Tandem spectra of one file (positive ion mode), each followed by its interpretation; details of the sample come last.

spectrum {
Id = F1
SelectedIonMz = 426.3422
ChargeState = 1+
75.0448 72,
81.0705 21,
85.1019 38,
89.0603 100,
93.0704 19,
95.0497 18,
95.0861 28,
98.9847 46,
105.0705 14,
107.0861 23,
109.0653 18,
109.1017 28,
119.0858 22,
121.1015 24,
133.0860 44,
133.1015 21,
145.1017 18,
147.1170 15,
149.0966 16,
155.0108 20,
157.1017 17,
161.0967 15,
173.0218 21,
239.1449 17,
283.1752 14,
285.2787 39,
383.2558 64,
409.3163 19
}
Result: Likely formula C21H44O7 ([M+NH4]+, ion C21H48NO7+). Likely class: Organooxygen compounds. A better scan would help confirm this. (p = 0.88). RT 10.0 min.
Fragment ions: 409.3163 = C21H45O7+ loss of NH3; 283.1752 = C12H27O7+ loss of C9H21N; 161.0967 = C11H13O+; 157.1017 = C12H13+; 149.0966 = C10H13O+; 147.1170 = C11H15+; 121.1015 = C9H13+; 119.0858 = C9H11+; 109.1017 = C8H13+; 109.0653 = C7H9O+; 107.0861 = C8H11+; 105.0705 = C8H9+; 95.0861 = C7H11+; 95.0497 = C6H7O+; 93.0704 = C7H9+; 89.0603 = C4H9O2+; 85.1019 = C6H13+; 81.0705 = C6H9+; 75.0448 = C3H7O2+
Chance of each structure for C21H44O7 [M+NH4]+: CCCCCCCCCOCCOCCOCCOCCOCCOCCO, p=0.18; none of these, p=0.82

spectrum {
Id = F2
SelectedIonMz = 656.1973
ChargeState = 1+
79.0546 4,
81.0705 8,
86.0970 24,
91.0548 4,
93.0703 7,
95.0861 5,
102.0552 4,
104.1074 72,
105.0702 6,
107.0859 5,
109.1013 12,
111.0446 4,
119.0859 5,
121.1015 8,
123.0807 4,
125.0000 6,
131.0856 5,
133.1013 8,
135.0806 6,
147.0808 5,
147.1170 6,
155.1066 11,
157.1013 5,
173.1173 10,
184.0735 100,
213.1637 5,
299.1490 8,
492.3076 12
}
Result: Formula candidates: C32H34NO14+ (score 0.78, explains 84%). Under C32H34NO14+: fragment formulas: 299.1490 C15H23O6+, 213.1637 C16H21+, 173.1173 C9H17O3+, 157.1013 C12H13+, 155.1066 C9H15O2+, 147.1170 C11H15+, 147.0808 C10H11O+, 135.0806 C9H11O+, 131.0856 C10H11+, 123.0807 C8H11O+, 121.1015 C9H13+, 119.0859 C9H11+, 111.0446 C6H7O2+, 109.1013 C8H13+, 107.0859 C8H11+, 105.0702 C8H9+, 95.0861 C7H11+, 93.0703 C7H9+, 91.0548 C7H7+, 81.0705 C6H9+, 79.0546 C6H7+. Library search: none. RT 10.1 min.

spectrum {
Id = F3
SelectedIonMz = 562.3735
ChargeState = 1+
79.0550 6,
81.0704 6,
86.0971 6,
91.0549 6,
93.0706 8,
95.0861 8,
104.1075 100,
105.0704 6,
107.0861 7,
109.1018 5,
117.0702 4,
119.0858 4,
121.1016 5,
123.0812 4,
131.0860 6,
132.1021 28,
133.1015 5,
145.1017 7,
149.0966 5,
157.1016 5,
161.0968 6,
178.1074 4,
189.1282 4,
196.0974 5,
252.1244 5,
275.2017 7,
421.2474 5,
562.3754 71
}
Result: [M+H]+ of C32H51NO7; a weak lead is LDGCC 22:6, CCC=CCC=CCC=CCC=CCC=CCC=CCCC(=O)OCC(O)COC(OCC[N+](C)(C)C)C(=O)[O-] or something close to it. (p = 0.62). RT 10.0 min.
Fragment ions: 562.3754 = precursor; 275.2017 = C18H27O2+; 252.1244 = C13H18NO4+; 196.0974 = C10H14NO3+; 161.0968 = C11H13O+; 157.1016 = C12H13+; 149.0966 = C10H13O+; 132.1021 = C6H14NO2+; 131.0860 = C10H11+; 123.0812 = C8H11O+; 121.1016 = C9H13+; 119.0858 = C9H11+; 109.1018 = C8H13+; 107.0861 = C8H11+; 105.0704 = C8H9+; 104.1075 = C5H14NO+; 95.0861 = C7H11+; 93.0706 = C7H9+; 91.0549 = C7H7+; 86.0971 = C5H12N+; 81.0704 = C6H9+; 79.0550 = C6H7+
Chance of each structure for C32H51NO7 [M+H]+: LDGCC 22:6, CCC=CCC=CCC=CCC=CCC=CCC=CCCC(=O)OCC(O)COC(OCC[N+](C)(C)C)C(=O)[O-], p=0.62; CCC=CCC=CCC=CCC=CCC=CCC=CCCC(=O)OC(CO)COC(OCC[N+](C)(C)C)C(=O)[O-] (in silico), p=0.03; none of these, p=0.35

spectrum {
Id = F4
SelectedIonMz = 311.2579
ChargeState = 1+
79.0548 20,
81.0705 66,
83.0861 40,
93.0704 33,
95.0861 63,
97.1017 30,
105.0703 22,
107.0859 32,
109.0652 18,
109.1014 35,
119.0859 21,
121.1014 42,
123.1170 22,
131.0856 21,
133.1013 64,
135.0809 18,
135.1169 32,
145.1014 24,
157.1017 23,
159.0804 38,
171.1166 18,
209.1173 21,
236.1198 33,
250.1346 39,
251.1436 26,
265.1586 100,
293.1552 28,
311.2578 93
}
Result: The ion is C19H35O3+. (p = 0.99). RT 10.2 min.
Fragment ions: 311.2578 = precursor; 171.1166 = C13H15+ loss of C6H20O3; 157.1017 = C12H13+ loss of C7H22O3; 135.1169 = C10H15+ loss of C9H20O3; 135.0809 = C9H11O+ loss of C10H24O2; 131.0856 = C10H11+ loss of C9H24O3; 123.1170 = C9H15+ loss of C10H20O3; 121.1014 = C9H13+ loss of C10H22O3; 119.0859 = C9H11+ loss of C10H24O3; 109.1014 = C8H13+; 109.0652 = C7H9O+; 107.0859 = C8H11+; 105.0703 = C8H9+; 97.1017 = C7H13+; 95.0861 = C7H11+; 93.0704 = C7H9+; 83.0861 = C6H11+; 81.0705 = C6H9+; 79.0548 = C6H7+

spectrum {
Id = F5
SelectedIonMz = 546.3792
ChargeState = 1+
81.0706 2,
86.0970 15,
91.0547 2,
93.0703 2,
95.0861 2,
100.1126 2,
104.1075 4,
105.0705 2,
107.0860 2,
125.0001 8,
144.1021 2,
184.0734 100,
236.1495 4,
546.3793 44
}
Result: Low-mass fragments fit 86.0970 C5H12N+. Formula candidates: C32H52NO6+ (score 0.85, explains 87%). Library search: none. RT 10.1 min.

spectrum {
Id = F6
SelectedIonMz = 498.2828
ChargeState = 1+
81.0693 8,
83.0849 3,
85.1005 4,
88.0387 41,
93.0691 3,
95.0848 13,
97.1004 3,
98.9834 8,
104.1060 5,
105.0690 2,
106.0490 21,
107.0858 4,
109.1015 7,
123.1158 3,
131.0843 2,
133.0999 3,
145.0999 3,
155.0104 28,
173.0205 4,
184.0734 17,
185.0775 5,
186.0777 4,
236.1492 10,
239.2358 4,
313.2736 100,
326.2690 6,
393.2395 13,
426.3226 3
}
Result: The ion is C22H45NO9P+. A better scan would help confirm this. RT 10.2 min.

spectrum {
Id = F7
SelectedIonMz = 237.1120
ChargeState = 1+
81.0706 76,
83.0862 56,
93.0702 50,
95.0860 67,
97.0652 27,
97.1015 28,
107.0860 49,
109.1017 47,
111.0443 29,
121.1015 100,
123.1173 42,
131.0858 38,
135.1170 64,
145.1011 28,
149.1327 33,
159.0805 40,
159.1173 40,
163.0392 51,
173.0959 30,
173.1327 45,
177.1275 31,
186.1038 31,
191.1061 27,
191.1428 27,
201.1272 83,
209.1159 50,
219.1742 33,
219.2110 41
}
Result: Neutral losses: CH2O2 to 191.1061, CH2O2 + H2O to 173.0959. Low-mass fragments fit 159.1173 C12H15+, 159.0805 C11H11O+, 149.1327 C11H17+, 135.1170 C10H15+, 131.0858 C10H11+, 123.1173 C9H15+, 121.1015 C9H13+, 111.0443 C6H7O2+, 109.1017 C8H13+, 107.0860 C8H11+, 97.1015 C7H13+, 97.0652 C6H9O+, 95.0860 C7H11+, 93.0702 C7H9+, 83.0862 C6H11+, 81.0706 C6H9+. Formula: undetermined. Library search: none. RT 10.1 min.

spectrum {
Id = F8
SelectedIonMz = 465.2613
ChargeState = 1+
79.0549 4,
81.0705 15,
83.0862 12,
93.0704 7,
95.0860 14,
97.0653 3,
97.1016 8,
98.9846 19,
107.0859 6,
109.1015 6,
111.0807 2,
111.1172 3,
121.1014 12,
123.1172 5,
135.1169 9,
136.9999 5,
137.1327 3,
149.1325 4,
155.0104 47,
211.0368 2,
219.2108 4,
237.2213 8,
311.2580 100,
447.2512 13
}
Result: Ion formula probably C22H42O8P+. (p = 0.81). RT 10.1 min.
Fragment ions: 447.2512 = C22H40O7P+ loss of H2O; 237.2213 = C16H29O+; 155.0104 = C3H8O5P+; 149.1325 = C11H17+; 136.9999 = C3H6O4P+; 135.1169 = C10H15+; 123.1172 = C9H15+; 121.1014 = C9H13+; 109.1015 = C8H13+; 107.0859 = C8H11+; 98.9846 = H4O4P+; 97.1016 = C7H13+; 95.0860 = C7H11+; 93.0704 = C7H9+; 83.0862 = C6H11+; 81.0705 = C6H9+

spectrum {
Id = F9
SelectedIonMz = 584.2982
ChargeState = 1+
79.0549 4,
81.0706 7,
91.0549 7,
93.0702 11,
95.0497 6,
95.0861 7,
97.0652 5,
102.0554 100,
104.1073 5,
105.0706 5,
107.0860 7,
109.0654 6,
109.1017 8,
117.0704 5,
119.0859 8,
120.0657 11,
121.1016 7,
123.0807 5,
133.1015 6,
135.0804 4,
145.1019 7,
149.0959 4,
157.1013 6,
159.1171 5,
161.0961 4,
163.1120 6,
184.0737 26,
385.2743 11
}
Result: Ion formula probably C29H47NO9P+. A better scan would help confirm this. (p = 0.81). RT 10.0 min.
Fragment ions: 385.2743 = C25H37O3+ loss of C4H10NO6P; 184.0737 = C5H15NO4P+; 163.1120 = C11H15O+; 161.0961 = C11H13O+; 159.1171 = C12H15+; 157.1013 = C12H13+; 149.0959 = C10H13O+; 135.0804 = C9H11O+; 123.0807 = C8H11O+; 121.1016 = C9H13+; 120.0657 = C4H10NO3+; 119.0859 = C9H11+; 117.0704 = C9H9+; 109.1017 = C8H13+; 109.0654 = C7H9O+; 107.0860 = C8H11+; 105.0706 = C8H9+; 104.1073 = C5H14NO+; 102.0554 = C4H8NO2+; 97.0652 = C6H9O+; 95.0861 = C7H11+; 95.0497 = C6H7O+; 93.0702 = C7H9+; 91.0549 = C7H7+; 81.0706 = C6H9+; 79.0549 = C6H7+

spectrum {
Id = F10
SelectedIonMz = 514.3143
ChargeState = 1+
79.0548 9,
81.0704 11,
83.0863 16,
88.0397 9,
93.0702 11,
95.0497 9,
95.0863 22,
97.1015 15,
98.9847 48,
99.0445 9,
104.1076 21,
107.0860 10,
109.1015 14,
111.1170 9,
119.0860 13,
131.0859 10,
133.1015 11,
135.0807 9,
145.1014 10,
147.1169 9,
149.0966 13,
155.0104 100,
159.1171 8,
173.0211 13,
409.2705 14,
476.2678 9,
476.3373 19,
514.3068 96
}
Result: Low-mass fragments fit 159.1171 C12H15+, 149.0966 C10H13O+, 147.1169 C11H15+, 135.0807 C9H11O+, 131.0859 C10H11+, 119.0860 C9H11+, 111.1170 C8H15+, 109.1015 C8H13+, 107.0860 C8H11+, 104.1076 C5H14NO+, 99.0445 C5H7O2+, 97.1015 C7H13+, 95.0863 C7H11+, 95.0497 C6H7O+, 93.0702 C7H9+, 88.0397 C3H6NO2+, 83.0863 C6H11+, 81.0704 C6H9+, 79.0548 C6H7+. Formula candidates: C23H49NO9P+ (score 0.17, explains 90%). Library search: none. RT 10.1 min.

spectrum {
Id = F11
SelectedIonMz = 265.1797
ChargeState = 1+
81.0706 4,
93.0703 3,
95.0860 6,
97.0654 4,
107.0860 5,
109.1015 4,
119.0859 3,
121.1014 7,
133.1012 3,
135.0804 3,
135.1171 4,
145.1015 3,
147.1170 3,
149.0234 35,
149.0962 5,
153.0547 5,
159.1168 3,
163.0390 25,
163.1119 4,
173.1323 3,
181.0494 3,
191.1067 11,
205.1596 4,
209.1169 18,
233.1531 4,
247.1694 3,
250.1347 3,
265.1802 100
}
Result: The ion is C16H25O3+. RT 10.3 min.

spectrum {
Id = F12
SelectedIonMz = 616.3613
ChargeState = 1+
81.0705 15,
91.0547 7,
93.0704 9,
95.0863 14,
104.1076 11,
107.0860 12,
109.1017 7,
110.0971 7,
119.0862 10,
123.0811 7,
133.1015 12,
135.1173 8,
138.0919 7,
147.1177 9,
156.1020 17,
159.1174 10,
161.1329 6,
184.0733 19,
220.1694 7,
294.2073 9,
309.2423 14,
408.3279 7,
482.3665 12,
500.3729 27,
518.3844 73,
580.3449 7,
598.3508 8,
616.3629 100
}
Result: Low-mass fragments fit 161.1329 C12H17+, 159.1174 C12H15+, 156.1020 C8H14NO2+, 147.1177 C11H15+, 138.0919 C8H12NO+, 135.1173 C10H15+, 123.0811 C8H11O+, 119.0862 C9H11+, 110.0971 C7H12N+, 109.1017 C8H13+, 107.0860 C8H11+, 104.1076 C5H14NO+, 95.0863 C7H11+, 93.0704 C7H9+, 91.0547 C7H7+, 81.0705 C6H9+. Formula: undetermined. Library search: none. RT 10.1 min.

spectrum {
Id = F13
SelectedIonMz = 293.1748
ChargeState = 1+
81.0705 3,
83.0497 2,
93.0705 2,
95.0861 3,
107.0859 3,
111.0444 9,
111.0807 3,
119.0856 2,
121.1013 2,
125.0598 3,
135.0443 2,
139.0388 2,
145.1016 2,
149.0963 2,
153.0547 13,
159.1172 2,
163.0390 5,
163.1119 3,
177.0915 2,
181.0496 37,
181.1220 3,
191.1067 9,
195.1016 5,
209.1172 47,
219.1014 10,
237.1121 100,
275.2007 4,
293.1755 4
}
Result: Likely formula C17H24O4 ([M+H]+, ion C17H25O4+). (p = 0.83). RT 10.1 min.
Fragment ions: 293.1755 = precursor; 237.1121 = C13H17O4+ loss of C4H8; 219.1014 = C13H15O3+ loss of C4H10O; 209.1172 = C12H17O3+ loss of C5H8O; 195.1016 = C11H15O3+ loss of C6H10O; 191.1067 = C12H15O2+ loss of C5H10O2; 181.0496 = C9H9O4+ loss of C8H16; 163.0390 = C9H7O3+ loss of C8H18O; 153.0547 = C8H9O3+ loss of C9H16O; 111.0444 = C6H7O2+ loss of C11H18O2

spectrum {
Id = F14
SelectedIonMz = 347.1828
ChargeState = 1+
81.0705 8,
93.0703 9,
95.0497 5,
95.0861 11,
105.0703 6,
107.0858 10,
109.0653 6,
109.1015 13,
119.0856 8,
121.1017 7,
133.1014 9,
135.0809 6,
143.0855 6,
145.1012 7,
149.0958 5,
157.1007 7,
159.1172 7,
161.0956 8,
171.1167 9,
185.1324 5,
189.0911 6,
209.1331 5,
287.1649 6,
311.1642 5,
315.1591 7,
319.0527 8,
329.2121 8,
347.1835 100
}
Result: Ion formula probably C18H28NaO5+. (p = 0.75). RT 10.1 min.
Fragment ions: 347.1835 = precursor; 287.1649 = C18H23O3+ loss of H5NaO2; 209.1331 = C16H17+ loss of C2H11NaO5; 189.0911 = C12H13O2+ loss of C6H15NaO3; 185.1324 = C14H17+ loss of C4H11NaO5; 171.1167 = C13H15+ loss of C5H13NaO5; 159.1172 = C12H15+ loss of C6H13NaO5; 149.0958 = C10H13O+ loss of C8H15NaO4; 143.0855 = C11H11+; 135.0809 = C9H11O+; 121.1017 = C9H13+; 119.0856 = C9H11+; 109.1015 = C8H13+; 109.0653 = C7H9O+; 107.0858 = C8H11+; 105.0703 = C8H9+; 95.0861 = C7H11+; 95.0497 = C6H7O+; 93.0703 = C7H9+; 81.0705 = C6H9+

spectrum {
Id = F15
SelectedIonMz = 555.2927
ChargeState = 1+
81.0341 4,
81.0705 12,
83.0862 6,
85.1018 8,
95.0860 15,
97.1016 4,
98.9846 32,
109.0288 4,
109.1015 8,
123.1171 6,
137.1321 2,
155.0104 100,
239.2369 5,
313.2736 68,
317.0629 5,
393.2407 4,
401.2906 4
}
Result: Probably LPI 16:0, C25H49O12P, as [M+H-H2O]+. (p = 0.83). RT 10.2 min.
Fragment ions: 393.2407 = C19H38O6P+ loss of C6H10O5; 239.2369 = C16H31O+; 155.0104 = C3H8O5P+; 123.1171 = C9H15+; 109.1015 = C8H13+; 109.0288 = C6H5O2+; 98.9846 = H4O4P+; 97.1016 = C7H13+; 95.0860 = C7H11+; 85.1018 = C6H13+; 83.0862 = C6H11+; 81.0705 = C6H9+; 81.0341 = C5H5O+

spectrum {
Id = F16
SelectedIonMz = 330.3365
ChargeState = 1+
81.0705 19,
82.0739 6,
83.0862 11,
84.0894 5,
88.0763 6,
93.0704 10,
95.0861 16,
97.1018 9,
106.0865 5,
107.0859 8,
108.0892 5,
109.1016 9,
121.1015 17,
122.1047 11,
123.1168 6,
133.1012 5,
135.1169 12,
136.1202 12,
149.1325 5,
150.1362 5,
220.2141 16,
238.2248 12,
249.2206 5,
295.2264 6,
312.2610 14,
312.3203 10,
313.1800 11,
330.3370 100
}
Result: Ion formula probably C20H44NO2+. RT 10.2 min.

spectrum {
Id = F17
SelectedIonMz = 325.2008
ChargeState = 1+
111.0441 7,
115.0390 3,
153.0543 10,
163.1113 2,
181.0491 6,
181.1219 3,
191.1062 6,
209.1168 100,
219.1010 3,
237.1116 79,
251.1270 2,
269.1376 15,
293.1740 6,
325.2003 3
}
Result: The ion is C18H29O5+. A better scan would help confirm this. RT 10.1 min.

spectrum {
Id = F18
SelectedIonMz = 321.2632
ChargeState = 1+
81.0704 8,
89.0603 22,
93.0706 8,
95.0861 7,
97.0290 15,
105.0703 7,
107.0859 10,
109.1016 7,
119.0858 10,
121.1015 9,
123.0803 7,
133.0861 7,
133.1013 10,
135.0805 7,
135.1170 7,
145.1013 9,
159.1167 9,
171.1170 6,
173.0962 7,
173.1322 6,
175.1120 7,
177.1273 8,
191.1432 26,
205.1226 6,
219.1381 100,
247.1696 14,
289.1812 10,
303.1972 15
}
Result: The ion is C17H37O5+. A better scan would help confirm this. Much of the strong signal is not assigned to this ion. RT 10.0 min.

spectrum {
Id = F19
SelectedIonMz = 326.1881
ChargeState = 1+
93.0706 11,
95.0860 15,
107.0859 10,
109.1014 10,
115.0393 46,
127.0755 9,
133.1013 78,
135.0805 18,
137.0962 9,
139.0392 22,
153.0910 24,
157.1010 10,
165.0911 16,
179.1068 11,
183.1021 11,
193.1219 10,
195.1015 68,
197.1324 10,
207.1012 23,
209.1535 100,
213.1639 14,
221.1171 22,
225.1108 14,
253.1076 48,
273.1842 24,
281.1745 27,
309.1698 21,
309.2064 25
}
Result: Low-mass fragments fit 137.0962 C9H13O+, 135.0805 C9H11O+, 127.0755 C7H11O2+, 115.0393 C5H7O3+, 109.1014 C8H13+, 107.0859 C8H11+, 95.0860 C7H11+, 93.0706 C7H9+. Formula: undetermined. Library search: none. RT 10.2 min.

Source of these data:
Mass spectrometer: Q Exactive
Preparation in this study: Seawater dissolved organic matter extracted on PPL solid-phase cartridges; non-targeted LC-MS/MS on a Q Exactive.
Run type: pooled QC
Data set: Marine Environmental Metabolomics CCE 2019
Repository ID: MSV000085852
